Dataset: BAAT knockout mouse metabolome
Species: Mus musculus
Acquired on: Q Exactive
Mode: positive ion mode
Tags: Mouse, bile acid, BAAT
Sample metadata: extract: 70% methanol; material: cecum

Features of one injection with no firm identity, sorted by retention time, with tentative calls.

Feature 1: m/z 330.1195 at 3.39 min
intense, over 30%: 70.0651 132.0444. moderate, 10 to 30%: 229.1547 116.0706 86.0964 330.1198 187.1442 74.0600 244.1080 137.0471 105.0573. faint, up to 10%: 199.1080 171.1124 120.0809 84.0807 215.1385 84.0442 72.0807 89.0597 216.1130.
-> Ion C15H16N5O4+, likely [M+H]+ of C15H15N5O4; structure open. (p = 0.75).
Fragment ions: m/z 70.0651 C4H8N+; m/z 72.0807 C4H10N+; m/z 74.0600 C3H8NO+; m/z 84.0442 C4H6NO+; m/z 84.0807 C5H10N+; m/z 105.0573 C7H7N+•; m/z 116.0706 C5H10NO2+; m/z 120.0809 C8H10N+; m/z 132.0444 C8H6NO+; m/z 137.0471 C7H7NO2+•; m/z 216.1130 C12H14N3O+; m/z 244.1080 C13H14N3O2+ loss of C2H2N2O2; m/z 330.1198 precursor

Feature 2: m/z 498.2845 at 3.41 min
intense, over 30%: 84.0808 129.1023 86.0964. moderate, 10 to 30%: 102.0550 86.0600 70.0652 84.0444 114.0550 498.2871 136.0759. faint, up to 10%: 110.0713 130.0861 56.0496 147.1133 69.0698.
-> Low-mass fragments fit 147.1133 C6H15N2O2+, 136.0759 C8H10NO+, 130.0861 C6H12NO2+, 129.1023 C6H13N2O+, 114.0550 C5H8NO2+, 110.0713 C5H8N3+, 102.0550 C4H8NO2+, 86.0964 C5H12N+, 86.0600 C4H8NO+, 84.0808 C5H10N+, 84.0444 C4H6NO+, 70.0652 C4H8N+, 56.0496 C3H6N+. Often a marker: 86.0964 (leucine or isoleucine immonium), 84.0808 (lysine or pipecolate immonium), 84.0444 (glutamate or glutamine fragment); isomers are possible.

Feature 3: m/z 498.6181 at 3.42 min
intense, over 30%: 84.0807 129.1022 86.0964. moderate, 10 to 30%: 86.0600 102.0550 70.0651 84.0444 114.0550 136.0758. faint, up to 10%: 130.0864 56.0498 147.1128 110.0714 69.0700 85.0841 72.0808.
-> Low-mass fragments fit 147.1128 C6H15N2O2+, 136.0758 C8H10NO+, 130.0864 C6H12NO2+, 129.1022 C6H13N2O+, 114.0550 C5H8NO2+, 110.0714 C5H8N3+, 102.0550 C4H8NO2+, 86.0964 C5H12N+, 86.0600 C4H8NO+, 84.0807 C5H10N+, 84.0444 C4H6NO+, 70.0651 C4H8N+, 56.0498 C3H6N+. Often a marker: 86.0964 (leucine or isoleucine immonium), 84.0807 (lysine or pipecolate immonium), 84.0444 (glutamate or glutamine fragment); isomers are possible.

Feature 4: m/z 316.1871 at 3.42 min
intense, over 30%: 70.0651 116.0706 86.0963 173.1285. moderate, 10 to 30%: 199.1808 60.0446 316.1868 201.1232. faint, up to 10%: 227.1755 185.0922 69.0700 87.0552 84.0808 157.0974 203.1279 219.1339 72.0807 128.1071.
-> Tentatively Leu-Ser-Pro, CC(C)CC(N)C(=O)NC(CO)C(=O)N1CCCC1C(=O)O or a related isomer (C14H25N3O5, [M+H]+). (p = 0.51).
Ranked candidates for C14H25N3O5 [M+H]+: Ser-Ile-Pro, CCC(C)C(NC(=O)C(N)CO)C(=O)N1CCCC1C(=O)O 5%; Ser-Leu-Pro, CC(C)CC(NC(=O)C(N)CO)C(=O)N1CCCC1C(=O)O 4%; Leu-Ser-Pro, CC(C)CC(N)C(=O)NC(CO)C(=O)N1CCCC1C(=O)O 3%; none of these 88%
Fragment ions: m/z 60.0446 C2H6NO+; m/z 69.0700 C5H9+; m/z 70.0651 C4H8N+; m/z 72.0807 C4H10N+; m/z 84.0808 C5H10N+; m/z 86.0963 C5H12N+; m/z 87.0552 C3H7N2O+; m/z 116.0706 C5H10NO2+; m/z 128.1071 C7H14NO+; m/z 157.0974 C7H13N2O2+; m/z 173.1285 C8H17N2O2+; m/z 185.0922 C8H13N2O3+; m/z 199.1808 C11H23N2O+; m/z 201.1232 C9H17N2O3+; m/z 203.1279 C10H19O4+; m/z 219.1339 C9H19N2O4+ loss of C5H7NO; m/z 227.1755 C12H23N2O2+ loss of C2H3NO3; m/z 316.1868 precursor

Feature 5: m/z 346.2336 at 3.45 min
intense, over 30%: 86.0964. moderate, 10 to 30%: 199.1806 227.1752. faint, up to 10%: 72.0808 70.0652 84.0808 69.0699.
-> Tentatively Leu-Leu-Thr, CC(C)CC(N)C(=O)NC(CC(C)C)C(=O)NC(C(=O)O)C(C)O or a related isomer (C16H31N3O5, [M+H]+). Likely class: Polypeptides. (p = 0.51).
Fragment ions: m/z 69.0699 C5H9+; m/z 70.0652 C4H8N+; m/z 72.0808 C4H10N+; m/z 84.0808 C5H10N+; m/z 86.0964 C5H12N+; m/z 199.1806 C11H23N2O+; m/z 227.1752 C12H23N2O2+

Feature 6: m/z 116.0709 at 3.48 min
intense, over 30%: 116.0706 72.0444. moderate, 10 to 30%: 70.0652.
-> Ion formula probably C5H10NO2+. (p = 0.90).
Ranked candidates for C5H9NO2 [M+H]+: N,N-dimethyl-3-oxopropanamide, CN(C)C(=O)CC=O 7%; N-(3-oxo-propylidenyl)-ethanolamine, O=CCC=NCCO 5%; none of these 88%
Fragment ions: m/z 70.0652 C4H8N+ loss of CH2O2; m/z 72.0444 C3H6NO+ loss of C2H4O; m/z 116.0706 precursor

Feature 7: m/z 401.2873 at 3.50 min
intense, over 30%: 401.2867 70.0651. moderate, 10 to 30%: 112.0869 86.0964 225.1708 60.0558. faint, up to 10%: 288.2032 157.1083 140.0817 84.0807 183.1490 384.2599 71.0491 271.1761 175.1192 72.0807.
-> Tentatively Arg-Ile-Ile, CCC(C)C(NC(=O)C(NC(=O)C(N)CCCN=C(N)N)C(C)CC)C(=O)O or a related isomer (C18H36N6O4, [M+H]+). Likely class: Polypeptides. (p = 0.52).
Ranked candidates for C18H36N6O4 [M+H]+: Arg-Ile-Ile, CCC(C)C(NC(=O)C(NC(=O)C(N)CCCN=C(N)N)C(C)CC)C(=O)O 10%; Arg-Leu-Leu, CC(C)CC(NC(=O)C(CC(C)C)NC(=O)C(N)CCCN=C(N)N)C(=O)O 5%; Arg-Leu-Ile, CCC(C)C(NC(=O)C(CC(C)C)NC(=O)C(N)CCCN=C(N)N)C(=O)O 4%; none of these 81%
Fragment ions: m/z 70.0651 C4H8N+; m/z 71.0491 C4H7O+; m/z 72.0807 C4H10N+; m/z 84.0807 C5H10N+; m/z 86.0964 C5H12N+; m/z 112.0869 C5H10N3+; m/z 140.0817 C6H10N3O+; m/z 157.1083 C6H13N4O+; m/z 175.1192 C6H15N4O2+; m/z 183.1490 C10H19N2O+; m/z 225.1708 C11H21N4O+; m/z 271.1761 C12H23N4O3+; m/z 288.2032 C12H26N5O3+; m/z 384.2599 C18H34N5O4+ loss of NH3; m/z 401.2867 precursor

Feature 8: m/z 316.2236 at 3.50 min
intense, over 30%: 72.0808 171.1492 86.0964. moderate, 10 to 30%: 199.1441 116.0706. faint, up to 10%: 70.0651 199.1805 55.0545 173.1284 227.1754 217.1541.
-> [M+H]+ of C15H29N3O4; probably CC(C)C(N)C(=O)NC(C(=O)NC(C(=O)O)C(C)C)C(C)C or a near isomer. Likely class: Polypeptides. (p = 0.70).
Ranked candidates for C15H29N3O4 [M+H]+: CC(C)C(N)C(=O)NC(C(=O)NC(C(=O)O)C(C)C)C(C)C 70%; none of these 30%
Fragment ions: m/z 55.0545 C4H7+; m/z 70.0651 C4H8N+; m/z 72.0808 C4H10N+; m/z 86.0964 C5H12N+; m/z 116.0706 C5H10NO2+; m/z 171.1492 C9H19N2O+; m/z 173.1284 C8H17N2O2+; m/z 199.1441 C10H19N2O2+; m/z 199.1805 C11H23N2O+; m/z 217.1541 C10H21N2O3+ loss of C5H9NO; m/z 227.1754 C12H23N2O2+ loss of C3H7NO2

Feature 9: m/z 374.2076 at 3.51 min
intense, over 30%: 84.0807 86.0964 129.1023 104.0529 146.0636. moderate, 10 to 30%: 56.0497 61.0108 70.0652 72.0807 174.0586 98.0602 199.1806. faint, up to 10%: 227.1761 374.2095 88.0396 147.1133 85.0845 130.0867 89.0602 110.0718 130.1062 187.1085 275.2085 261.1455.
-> Low-mass fragments fit 147.1133 C6H15N2O2+, 130.0867 C6H12NO2+, 129.1023 C6H13N2O+, 98.0602 C5H8NO+, 89.0602 C4H9O2+, 88.0396 C3H6NO2+, 86.0964 C5H12N+, 84.0807 C5H10N+, 72.0807 C4H10N+, 70.0652 C4H8N+, 56.0497 C3H6N+. Often a marker: 86.0964 (leucine or isoleucine immonium), 84.0807 (lysine or pipecolate immonium), 70.0652 (proline immonium); isomers are possible. Formula candidates: C20H28N3O4+ 0.46.

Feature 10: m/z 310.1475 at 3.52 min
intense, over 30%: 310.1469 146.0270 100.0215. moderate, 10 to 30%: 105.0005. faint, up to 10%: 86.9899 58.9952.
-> Formula candidates: C16H24NO3S+ 0.87. Top candidate: [M+H]+ of C16H23NO3S. Assuming C16H24NO3S+: assigned ions: 146.0270 C5H8NO2S+, 105.0005 C3H5O2S+, 100.0215 C4H6NS+, 86.9899 C3H3OS+, 58.9952 C2H3S+.

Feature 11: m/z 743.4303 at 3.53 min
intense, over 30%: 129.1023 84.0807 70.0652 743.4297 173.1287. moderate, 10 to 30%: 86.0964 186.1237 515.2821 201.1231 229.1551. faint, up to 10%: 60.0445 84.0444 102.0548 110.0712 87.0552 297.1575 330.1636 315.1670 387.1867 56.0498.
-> Low-mass fragments fit 173.1287 C8H17N2O2+, 129.1023 C6H13N2O+, 110.0712 C5H8N3+, 102.0548 C4H8NO2+, 87.0552 C3H7N2O+, 86.0964 C5H12N+, 84.0807 C5H10N+, 84.0444 C4H6NO+, 70.0652 C4H8N+, 60.0445 C2H6NO+. Often a marker: 86.0964 (leucine or isoleucine immonium), 84.0807 (lysine or pipecolate immonium), 70.0652 (proline immonium); isomers are possible.

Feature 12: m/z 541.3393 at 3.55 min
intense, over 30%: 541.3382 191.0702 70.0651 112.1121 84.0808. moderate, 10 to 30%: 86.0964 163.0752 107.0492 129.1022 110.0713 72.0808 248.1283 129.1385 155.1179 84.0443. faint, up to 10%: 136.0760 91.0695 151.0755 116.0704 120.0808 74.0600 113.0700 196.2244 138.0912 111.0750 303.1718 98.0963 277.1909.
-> Ion C30H45N4O5+, likely [M+H]+ of C30H44N4O5; structure open. (p = 0.86).
Ranked candidates for C30H44N4O5 [M+H]+: COc1ccc(C=CC(=O)NCCCNCCCCNCCCNC(=O)CCc2ccc(O)cc2)cc1OC (in silico) 6%; COc1ccc(C=CC(=O)NCCCNCCCCN(CCCN)C(=O)CCc2ccc(O)cc2)cc1OC (in silico) 4%; none of these 90%
Fragment ions: m/z 70.0651 C4H8N+; m/z 72.0808 C4H10N+; m/z 74.0600 C3H8NO+; m/z 84.0443 C4H6NO+; m/z 84.0808 C5H10N+; m/z 86.0964 C5H12N+; m/z 98.0963 C6H12N+; m/z 107.0492 C7H7O+; m/z 110.0713 C5H8N3+; m/z 112.1121 C7H14N+; m/z 113.0700 C5H9N2O+; m/z 116.0704 C5H10NO2+; m/z 120.0808 C8H10N+; m/z 129.1022 C6H13N2O+; m/z 129.1385 C7H17N2+; m/z 136.0760 C8H10NO+; m/z 138.0912 C8H12NO+; m/z 151.0755 C9H11O2+; m/z 155.1179 C8H15N2O+; m/z 163.0752 C10H11O2+; m/z 191.0702 C11H11O3+; m/z 248.1283 C14H18NO3+; m/z 277.1909 C16H25N2O2+; m/z 541.3382 precursor

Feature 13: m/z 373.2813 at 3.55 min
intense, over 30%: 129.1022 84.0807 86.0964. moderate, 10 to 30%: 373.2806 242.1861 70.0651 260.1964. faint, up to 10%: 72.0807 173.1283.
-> Tentatively Leu-Lys-Leu, CC(C)CC(N)C(=O)NC(CCCCN)C(=O)NC(CC(C)C)C(=O)O or a related isomer (C18H36N4O4, [M+H]+). Likely class: Polypeptides. (p = 0.52).
Fragment ions: m/z 70.0651 C4H8N+; m/z 72.0807 C4H10N+; m/z 84.0807 C5H10N+; m/z 86.0964 C5H12N+; m/z 129.1022 C6H13N2O+; m/z 173.1283 C8H17N2O2+; m/z 242.1861 C12H24N3O2+; m/z 260.1964 C12H26N3O3+; m/z 373.2806 precursor

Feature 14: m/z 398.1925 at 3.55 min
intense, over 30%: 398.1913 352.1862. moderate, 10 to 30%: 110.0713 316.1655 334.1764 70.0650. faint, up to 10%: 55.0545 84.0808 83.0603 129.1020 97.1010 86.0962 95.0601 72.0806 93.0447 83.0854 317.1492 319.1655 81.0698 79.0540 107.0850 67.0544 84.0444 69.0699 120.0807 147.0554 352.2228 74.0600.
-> Ion formula probably C18H28N3O7+. (p = 0.52).
Fragment ions: m/z 55.0545 C4H7+; m/z 67.0544 C5H7+; m/z 69.0699 C5H9+; m/z 70.0650 C4H8N+; m/z 72.0806 C4H10N+; m/z 74.0600 C3H8NO+; m/z 79.0540 C6H7+; m/z 81.0698 C6H9+; m/z 83.0603 C4H7N2+; m/z 83.0854 C6H11+; m/z 84.0444 C4H6NO+; m/z 84.0808 C5H10N+; m/z 86.0962 C5H12N+; m/z 93.0447 C5H5N2+; m/z 95.0601 C5H7N2+; m/z 97.1010 C7H13+; m/z 107.0850 C8H11+; m/z 110.0713 C5H8N3+; m/z 120.0807 C8H10N+; m/z 129.1020 C6H13N2O+; m/z 147.0554 C8H7N2O+; m/z 316.1655 C17H22N3O3+ loss of CH6O4; m/z 317.1492 C17H21N2O4+ loss of CH7NO3; m/z 319.1655 C17H23N2O4+ loss of CH5NO3; m/z 334.1764 C17H24N3O4+ loss of CH2O2 + H2O; m/z 352.1862 C17H26N3O5+ loss of CH2O2; m/z 398.1913 precursor

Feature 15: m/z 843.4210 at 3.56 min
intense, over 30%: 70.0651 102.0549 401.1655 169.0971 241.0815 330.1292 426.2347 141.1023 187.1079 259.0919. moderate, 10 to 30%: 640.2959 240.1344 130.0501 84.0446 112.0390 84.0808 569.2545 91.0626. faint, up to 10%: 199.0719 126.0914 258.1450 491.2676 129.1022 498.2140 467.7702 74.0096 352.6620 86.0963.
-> Ion formula probably C35H59N10O14+. Another ion of the same compound would help confirm this. (p = 0.81).
Fragment ions: m/z 70.0651 C4H8N+; m/z 84.0446 C4H6NO+; m/z 84.0808 C5H10N+; m/z 86.0963 C5H12N+; m/z 102.0549 C4H8NO2+; m/z 112.0390 C5H6NO2+; m/z 126.0914 C7H12NO+; m/z 129.1022 C6H13N2O+; m/z 130.0501 C5H8NO3+; m/z 141.1023 C7H13N2O+; m/z 169.0971 C8H13N2O2+; m/z 187.1079 C8H15N2O3+; m/z 240.1344 C11H18N3O3+; m/z 241.0815 C10H13N2O5+; m/z 258.1450 C11H20N3O4+; m/z 259.0919 C10H15N2O6+; m/z 330.1292 C13H20N3O7+

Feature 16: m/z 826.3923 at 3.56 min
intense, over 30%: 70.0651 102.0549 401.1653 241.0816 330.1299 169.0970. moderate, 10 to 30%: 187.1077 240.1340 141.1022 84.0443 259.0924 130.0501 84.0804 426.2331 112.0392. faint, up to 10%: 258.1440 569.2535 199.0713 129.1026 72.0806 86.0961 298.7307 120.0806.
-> Ion C35H56N9O14+, likely [M+H]+ of C35H55N9O14; structure open. (p = 0.83).
Ranked candidates for C35H55N9O14 [M+H]+: CC(=O)NC(CO)C(=O)NC(CCC(=O)O)C(=O)NC(C)C(=O)NC(C)C(=O)N1CCCC1C(=O)NC(C)C(=O)NC(C)C(=O)N1CCCC1C(=O)NC(C)C(=O)O (in silico) 21%; none of these 79%
Fragment ions: m/z 70.0651 C4H8N+; m/z 72.0806 C4H10N+; m/z 84.0443 C4H6NO+; m/z 84.0804 C5H10N+; m/z 86.0961 C5H12N+; m/z 102.0549 C4H8NO2+; m/z 112.0392 C5H6NO2+; m/z 120.0806 C8H10N+; m/z 129.1026 C6H13N2O+; m/z 130.0501 C5H8NO3+; m/z 141.1022 C7H13N2O+; m/z 169.0970 C8H13N2O2+; m/z 187.1077 C8H15N2O3+; m/z 199.0713 C8H11N2O4+; m/z 240.1340 C11H18N3O3+; m/z 241.0816 C10H13N2O5+; m/z 258.1440 C11H20N3O4+; m/z 259.0924 C10H15N2O6+

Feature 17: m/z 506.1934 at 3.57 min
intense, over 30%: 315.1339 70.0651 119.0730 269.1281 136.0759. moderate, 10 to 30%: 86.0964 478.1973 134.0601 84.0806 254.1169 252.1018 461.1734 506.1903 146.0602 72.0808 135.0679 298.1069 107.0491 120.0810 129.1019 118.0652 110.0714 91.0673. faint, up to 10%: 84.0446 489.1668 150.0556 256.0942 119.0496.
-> Ion C27H28N3O7+, likely [M+H]+ of C27H27N3O7; structure open. Likely class: Carboxylic acids and derivatives. (p = 0.70).
Ranked candidates for C27H27N3O7 [M+H]+: NC1Cc2ccc(O)c(c2)Oc2ccc(cc2)CC(C(=O)O)NC(=O)C(Cc2ccc(O)cc2)NC1=O (in silico) 12%; none of these 88%
Fragment ions: m/z 70.0651 C4H8N+; m/z 72.0808 C4H10N+; m/z 84.0446 C4H6NO+; m/z 84.0806 C5H10N+; m/z 86.0964 C5H12N+; m/z 107.0491 C7H7O+; m/z 110.0714 C5H8N3+; m/z 118.0652 C8H8N+; m/z 119.0496 C8H7O+; m/z 119.0730 C8H9N+•; m/z 120.0810 C8H10N+; m/z 129.1019 C6H13N2O+; m/z 134.0601 C8H8NO+; m/z 135.0679 C8H9NO+•; m/z 136.0759 C8H10NO+; m/z 146.0602 C9H8NO+; m/z 150.0556 C8H8NO2+; m/z 252.1018 C16H14NO2+; m/z 254.1169 C16H16NO2+; m/z 269.1281 C16H17N2O2+; m/z 298.1069 C17H16NO4+; m/z 315.1339 C17H19N2O4+; m/z 478.1973 C26H28N3O6+ loss of CO; m/z 489.1668 C27H25N2O7+ loss of NH3; m/z 506.1903 precursor

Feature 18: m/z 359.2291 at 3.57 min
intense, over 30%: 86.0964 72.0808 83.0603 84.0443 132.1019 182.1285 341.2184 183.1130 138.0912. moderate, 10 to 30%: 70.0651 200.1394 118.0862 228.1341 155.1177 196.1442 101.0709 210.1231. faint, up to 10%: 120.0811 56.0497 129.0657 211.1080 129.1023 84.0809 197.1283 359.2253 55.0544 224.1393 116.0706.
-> Tentatively Gln-Val-Leu, CC(C)CC(NC(=O)C(NC(=O)C(N)CCC(N)=O)C(C)C)C(=O)O or a related isomer (C16H30N4O5, [M+H]+). (p = 0.52).
Ranked candidates for C16H30N4O5 [M+H]+: Gln-Val-Leu, CC(C)CC(NC(=O)C(NC(=O)C(N)CCC(N)=O)C(C)C)C(=O)O 26%; Gln-Val-Ile, CCC(C)C(NC(=O)C(NC(=O)C(N)CCC(N)=O)C(C)C)C(=O)O 7%; none of these 67%
Fragment ions: m/z 55.0544 C4H7+; m/z 56.0497 C3H6N+; m/z 70.0651 C4H8N+; m/z 72.0808 C4H10N+; m/z 83.0603 C4H7N2+; m/z 84.0443 C4H6NO+; m/z 84.0809 C5H10N+; m/z 86.0964 C5H12N+; m/z 101.0709 C4H9N2O+; m/z 116.0706 C5H10NO2+; m/z 118.0862 C5H12NO2+; m/z 120.0811 C8H10N+; m/z 129.0657 C5H9N2O2+; m/z 129.1023 C6H13N2O+; m/z 132.1019 C6H14NO2+; m/z 138.0912 C8H12NO+; m/z 155.1177 C8H15N2O+; m/z 182.1285 C9H16N3O+; m/z 183.1130 C9H15N2O2+; m/z 196.1442 C10H18N3O+; m/z 197.1283 C10H17N2O2+; m/z 200.1394 C9H18N3O2+; m/z 210.1231 C10H16N3O2+; m/z 211.1080 C10H15N2O3+; m/z 224.1393 C11H18N3O2+; m/z 228.1341 C10H18N3O3+; m/z 341.2184 C16H29N4O4+ loss of H2O; m/z 359.2253 precursor

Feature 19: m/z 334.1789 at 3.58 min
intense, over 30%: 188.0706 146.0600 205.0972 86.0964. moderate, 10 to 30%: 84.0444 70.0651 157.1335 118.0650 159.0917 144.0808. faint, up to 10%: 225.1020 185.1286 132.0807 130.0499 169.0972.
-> Ion C14H28N3O4S+, likely [M+H]+ of C14H27N3O4S; structure open. (p = 0.96).
Ranked candidates for C14H27N3O4S [M+H]+: Ala-Ile-Met, CCC(C)C(NC(=O)C(C)N)C(=O)NC(CCSC)C(=O)O 47%; none of these 53%
Fragment ions: m/z 70.0651 C4H8N+; m/z 84.0444 C4H6NO+; m/z 86.0964 C5H12N+; m/z 118.0650 C8H8N+; m/z 130.0499 C5H8NO3+; m/z 132.0807 C9H10N+; m/z 144.0808 C10H10N+; m/z 146.0600 C9H8NO+; m/z 157.1335 C8H17N2O+; m/z 159.0917 C10H11N2+; m/z 169.0972 C8H13N2O2+; m/z 185.1286 C9H17N2O2+; m/z 205.0972 C11H13N2O2+
